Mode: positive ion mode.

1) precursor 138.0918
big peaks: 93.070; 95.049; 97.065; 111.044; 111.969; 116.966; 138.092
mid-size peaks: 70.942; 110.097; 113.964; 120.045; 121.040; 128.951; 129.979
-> Ion formula probably C8H12NO+. This ion alone may not settle the call. It comes off at 78 s.
